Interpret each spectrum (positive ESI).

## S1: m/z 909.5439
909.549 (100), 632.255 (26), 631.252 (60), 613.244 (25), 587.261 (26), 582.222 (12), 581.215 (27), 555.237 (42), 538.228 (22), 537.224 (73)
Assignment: Tentative composition C55H74N4NaO6+. Retention time: 13.5 min.
Peaks: m/z 581.215 C34H30N4NaO4+ | m/z 582.222 C36H33NNaO5+ | m/z 613.244 C35H34N4NaO5+ | m/z 909.549 precursor

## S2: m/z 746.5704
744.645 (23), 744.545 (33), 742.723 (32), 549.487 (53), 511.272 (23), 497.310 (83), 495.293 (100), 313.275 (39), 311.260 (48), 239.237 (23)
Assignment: Tentative composition C41H81NO8P+. Class: Glycerophospholipids. Retention time: 13.4 min.
Peaks: m/z 239.237 C16H31O+ | m/z 311.260 C19H35O3+ | m/z 313.275 C19H37O3+ | m/z 549.487 C35H65O4+

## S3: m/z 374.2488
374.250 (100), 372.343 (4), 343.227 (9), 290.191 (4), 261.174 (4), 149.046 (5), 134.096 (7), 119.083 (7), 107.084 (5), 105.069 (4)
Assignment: Tentative composition C23H36NOS+. Retention time: 13.2 min.

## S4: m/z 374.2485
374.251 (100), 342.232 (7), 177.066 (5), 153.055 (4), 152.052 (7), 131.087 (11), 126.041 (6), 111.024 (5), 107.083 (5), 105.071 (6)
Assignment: [M+H]+ of C23H35NOS; best candidate, uncertain: Curacin A, C=CCC(CCC(C)=CC=CCCC=CC1CSC(C2CC2C)=N1)OC. Retention time: 13.7 min.
Peaks: m/z 105.071 C8H9+ | m/z 131.087 C10H11+ | m/z 152.052 C8H10NS+ | m/z 374.251 precursor
Candidates for C23H35NOS [M+H]+, with the chance of each: Curacin A, C=CCC(CCC(C)=CC=CCCC=CC1CSC(C2CC2C)=N1)OC 59% | something else 41%

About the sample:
Organism: Cyanobacteria
Instrument: maXis
Preparation in this study: Crude extracts of field-collected cyanobacteria analysed by LC-MS/MS on a Bruker maXis instrument.
Sample: method: maXis LC-MS/MS; material: field-collected marine cyanobacteria crude extract
Project: Marine Cyanobacteria of Panamanian and Red Sea Origin
